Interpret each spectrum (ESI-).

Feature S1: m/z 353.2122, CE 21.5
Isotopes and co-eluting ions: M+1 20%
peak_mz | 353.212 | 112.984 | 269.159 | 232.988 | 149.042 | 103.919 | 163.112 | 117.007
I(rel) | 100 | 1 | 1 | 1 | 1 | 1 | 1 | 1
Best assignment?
The ion is C23H29O3-. This scan alone may not settle the call. Retention 32.2 min.

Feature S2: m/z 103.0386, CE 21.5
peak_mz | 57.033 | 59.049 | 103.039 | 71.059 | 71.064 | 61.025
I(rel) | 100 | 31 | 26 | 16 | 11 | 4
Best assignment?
Losses from the precursor: CO2 to 59.049, CH2O2 to 57.033. No confident formula. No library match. Retention 32.2 min.

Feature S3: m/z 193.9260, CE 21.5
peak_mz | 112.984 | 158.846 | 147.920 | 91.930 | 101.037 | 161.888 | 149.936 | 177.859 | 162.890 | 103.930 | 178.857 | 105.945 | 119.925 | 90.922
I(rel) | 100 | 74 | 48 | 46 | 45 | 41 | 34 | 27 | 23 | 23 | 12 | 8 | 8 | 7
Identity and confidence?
Reads as inorganic or metal-containing ion. The spectrum may be mixed. Retention 32.3 min.

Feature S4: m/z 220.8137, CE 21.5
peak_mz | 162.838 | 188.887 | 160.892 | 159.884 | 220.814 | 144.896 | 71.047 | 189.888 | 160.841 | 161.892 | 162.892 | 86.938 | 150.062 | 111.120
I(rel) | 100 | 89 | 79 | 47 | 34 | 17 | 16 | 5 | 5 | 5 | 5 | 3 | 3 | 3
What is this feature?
Reads as inorganic or metal-containing ion. The spectrum may be mixed. Retention 32.2 min.

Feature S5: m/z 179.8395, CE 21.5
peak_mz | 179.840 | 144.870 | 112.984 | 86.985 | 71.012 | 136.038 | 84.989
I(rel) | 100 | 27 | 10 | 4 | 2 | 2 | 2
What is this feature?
Reads as inorganic or metal-containing ion. Retention 32.2 min.

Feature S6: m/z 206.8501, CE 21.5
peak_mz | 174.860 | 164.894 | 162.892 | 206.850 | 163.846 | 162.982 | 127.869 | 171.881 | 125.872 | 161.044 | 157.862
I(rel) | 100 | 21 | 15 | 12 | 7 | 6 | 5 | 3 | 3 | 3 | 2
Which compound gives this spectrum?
Reads as inorganic or metal-containing ion. The spectrum may be mixed. Retention 32.2 min.

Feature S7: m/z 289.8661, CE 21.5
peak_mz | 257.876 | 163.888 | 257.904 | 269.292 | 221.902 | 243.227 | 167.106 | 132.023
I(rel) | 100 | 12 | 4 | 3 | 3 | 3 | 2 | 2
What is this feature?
Reads as inorganic or metal-containing ion. This scan alone may not settle the call. Retention 32.2 min.

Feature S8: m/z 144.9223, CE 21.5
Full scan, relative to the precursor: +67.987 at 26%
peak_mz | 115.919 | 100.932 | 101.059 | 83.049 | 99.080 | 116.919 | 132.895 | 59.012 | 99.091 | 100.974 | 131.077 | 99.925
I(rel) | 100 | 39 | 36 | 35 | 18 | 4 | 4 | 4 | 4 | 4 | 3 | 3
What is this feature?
Reads as inorganic or metal-containing ion. Retention 32.2 min.

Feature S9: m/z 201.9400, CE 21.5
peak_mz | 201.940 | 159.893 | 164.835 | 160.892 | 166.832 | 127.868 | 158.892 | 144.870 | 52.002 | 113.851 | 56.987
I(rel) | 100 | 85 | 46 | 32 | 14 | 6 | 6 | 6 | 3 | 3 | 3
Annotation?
Reads as inorganic or metal-containing ion. The spectrum may be mixed. Retention 32.2 min.

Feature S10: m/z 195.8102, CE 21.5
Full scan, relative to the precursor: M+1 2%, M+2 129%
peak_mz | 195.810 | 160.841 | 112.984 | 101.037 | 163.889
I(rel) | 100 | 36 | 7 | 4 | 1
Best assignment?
Reads as inorganic or metal-containing ion. Retention 32.2 min.

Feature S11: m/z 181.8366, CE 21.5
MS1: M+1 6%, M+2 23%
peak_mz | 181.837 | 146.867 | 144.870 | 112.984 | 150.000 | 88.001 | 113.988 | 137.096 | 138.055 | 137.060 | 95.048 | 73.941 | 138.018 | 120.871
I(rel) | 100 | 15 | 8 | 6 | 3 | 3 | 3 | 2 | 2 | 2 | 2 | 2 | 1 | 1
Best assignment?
Reads as inorganic or metal-containing ion. Retention 32.2 min.

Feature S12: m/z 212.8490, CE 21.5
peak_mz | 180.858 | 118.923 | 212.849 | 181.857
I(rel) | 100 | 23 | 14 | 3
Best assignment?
Reads as inorganic or metal-containing ion. Retention 32.2 min.

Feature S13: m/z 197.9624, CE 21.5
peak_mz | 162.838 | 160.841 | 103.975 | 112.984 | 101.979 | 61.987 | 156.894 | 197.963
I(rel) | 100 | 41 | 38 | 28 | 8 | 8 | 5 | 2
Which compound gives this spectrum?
Reads as inorganic or metal-containing ion. The spectrum may be mixed. Retention 32.2 min.

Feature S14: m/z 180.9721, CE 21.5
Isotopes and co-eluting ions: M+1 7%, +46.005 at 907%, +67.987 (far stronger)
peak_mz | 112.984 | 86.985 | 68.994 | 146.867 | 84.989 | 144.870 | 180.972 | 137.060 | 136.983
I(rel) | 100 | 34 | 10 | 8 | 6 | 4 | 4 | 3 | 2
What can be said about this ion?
Reads as inorganic or metal-containing ion. Retention 32.2 min.

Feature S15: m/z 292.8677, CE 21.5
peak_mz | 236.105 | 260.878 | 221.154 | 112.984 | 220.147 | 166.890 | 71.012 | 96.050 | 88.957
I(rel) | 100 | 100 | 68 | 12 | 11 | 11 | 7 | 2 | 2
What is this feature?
Reads as inorganic or metal-containing ion. This scan alone may not settle the call. The spectrum may be mixed. Retention 32.2 min.

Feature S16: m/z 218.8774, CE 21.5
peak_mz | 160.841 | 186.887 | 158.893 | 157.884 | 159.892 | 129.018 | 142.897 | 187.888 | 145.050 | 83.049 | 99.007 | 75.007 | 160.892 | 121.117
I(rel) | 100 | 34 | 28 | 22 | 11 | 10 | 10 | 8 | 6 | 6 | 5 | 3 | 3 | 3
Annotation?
Reads as inorganic or metal-containing ion. The spectrum may be mixed. Retention 32.2 min.

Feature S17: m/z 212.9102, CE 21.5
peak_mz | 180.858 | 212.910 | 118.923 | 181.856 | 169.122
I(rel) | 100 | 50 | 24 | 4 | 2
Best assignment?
Reads as inorganic or metal-containing ion. The spectrum may be mixed. Retention 32.2 min.

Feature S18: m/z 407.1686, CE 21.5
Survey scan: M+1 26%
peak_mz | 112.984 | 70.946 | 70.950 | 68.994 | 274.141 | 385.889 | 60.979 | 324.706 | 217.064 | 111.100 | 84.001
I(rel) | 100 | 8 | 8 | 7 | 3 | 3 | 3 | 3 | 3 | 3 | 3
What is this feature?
The ion is C19H26F3O6-. Another ion of the same compound would help confirm this. Retention 32.2 min.

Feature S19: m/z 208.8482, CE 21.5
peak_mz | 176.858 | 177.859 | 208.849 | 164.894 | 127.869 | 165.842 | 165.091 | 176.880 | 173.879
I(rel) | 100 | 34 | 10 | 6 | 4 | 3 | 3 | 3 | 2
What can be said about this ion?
Reads as inorganic or metal-containing ion. Retention 32.2 min.

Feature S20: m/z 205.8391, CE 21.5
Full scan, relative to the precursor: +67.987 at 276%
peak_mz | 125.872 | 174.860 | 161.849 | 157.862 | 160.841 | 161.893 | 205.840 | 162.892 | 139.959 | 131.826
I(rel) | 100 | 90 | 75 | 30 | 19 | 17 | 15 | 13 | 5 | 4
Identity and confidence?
Reads as inorganic or metal-containing ion. Retention 32.2 min.

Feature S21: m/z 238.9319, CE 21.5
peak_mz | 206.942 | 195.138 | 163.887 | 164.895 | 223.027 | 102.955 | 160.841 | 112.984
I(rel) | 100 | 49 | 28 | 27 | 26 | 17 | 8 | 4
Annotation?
Reads as inorganic or metal-containing ion. The spectrum may be mixed. Retention 32.3 min.

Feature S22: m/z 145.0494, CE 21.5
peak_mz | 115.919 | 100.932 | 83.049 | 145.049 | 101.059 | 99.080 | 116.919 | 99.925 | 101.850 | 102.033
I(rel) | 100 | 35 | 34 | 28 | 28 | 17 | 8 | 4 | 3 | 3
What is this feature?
Reads as inorganic or metal-containing ion. This scan alone may not settle the call. The spectrum may be mixed. Retention 32.2 min.

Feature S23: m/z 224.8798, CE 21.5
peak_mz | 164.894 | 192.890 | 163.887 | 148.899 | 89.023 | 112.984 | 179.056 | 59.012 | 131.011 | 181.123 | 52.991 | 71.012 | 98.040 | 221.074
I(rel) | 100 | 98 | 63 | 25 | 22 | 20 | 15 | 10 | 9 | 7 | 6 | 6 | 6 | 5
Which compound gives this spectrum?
Reads as inorganic or metal-containing ion. The spectrum may be mixed. Retention 32.3 min.

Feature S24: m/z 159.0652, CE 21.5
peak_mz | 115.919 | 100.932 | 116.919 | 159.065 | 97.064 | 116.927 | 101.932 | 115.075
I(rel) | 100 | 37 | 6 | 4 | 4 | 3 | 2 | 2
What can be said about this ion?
Reads as inorganic or metal-containing ion. The spectrum may be mixed. Retention 32.2 min.

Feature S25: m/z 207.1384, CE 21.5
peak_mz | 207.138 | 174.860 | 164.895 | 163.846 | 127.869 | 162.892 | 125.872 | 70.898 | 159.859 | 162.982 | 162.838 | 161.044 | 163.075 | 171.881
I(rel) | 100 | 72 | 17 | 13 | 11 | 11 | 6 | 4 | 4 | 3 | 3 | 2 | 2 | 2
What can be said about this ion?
Reads as inorganic or metal-containing ion. The spectrum may be mixed. Retention 32.2 min.

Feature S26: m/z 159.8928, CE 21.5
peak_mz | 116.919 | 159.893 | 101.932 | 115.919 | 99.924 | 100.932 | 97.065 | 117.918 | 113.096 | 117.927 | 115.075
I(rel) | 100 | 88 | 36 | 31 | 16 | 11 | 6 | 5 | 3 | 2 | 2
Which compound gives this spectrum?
Reads as inorganic or metal-containing ion. The spectrum may be mixed. Retention 32.2 min.

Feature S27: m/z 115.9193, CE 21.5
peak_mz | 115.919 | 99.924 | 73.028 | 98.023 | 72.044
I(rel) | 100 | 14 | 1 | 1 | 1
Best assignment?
Reads as inorganic or metal-containing ion. Retention 32.2 min.

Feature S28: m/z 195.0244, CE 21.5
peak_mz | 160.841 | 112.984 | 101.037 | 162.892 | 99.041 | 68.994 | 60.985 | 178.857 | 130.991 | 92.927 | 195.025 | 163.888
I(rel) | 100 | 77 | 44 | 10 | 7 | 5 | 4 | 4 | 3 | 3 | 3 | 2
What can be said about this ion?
Reads as inorganic or metal-containing ion. Retention 32.2 min.

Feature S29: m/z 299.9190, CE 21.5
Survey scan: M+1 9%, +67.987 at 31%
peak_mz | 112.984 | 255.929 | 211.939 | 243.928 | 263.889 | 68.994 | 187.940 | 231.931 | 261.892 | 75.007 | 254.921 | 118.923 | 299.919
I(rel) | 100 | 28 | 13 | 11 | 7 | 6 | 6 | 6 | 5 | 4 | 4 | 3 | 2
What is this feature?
Reads as inorganic or metal-containing ion. Retention 32.2 min.

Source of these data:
Organism or sample type: Solanum lycopersicum
Acquired on: Thermo Q Exactive Plus Orbitrap
Preparation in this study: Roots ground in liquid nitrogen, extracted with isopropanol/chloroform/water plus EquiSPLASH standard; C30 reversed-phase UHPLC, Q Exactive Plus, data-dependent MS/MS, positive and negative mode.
Material: roots
Strain: Moneymaker
Method: C30 reversed phase, negative mode
Extract: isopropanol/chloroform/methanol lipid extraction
Treatment: hypoxia (48 h waterlogging)
Title: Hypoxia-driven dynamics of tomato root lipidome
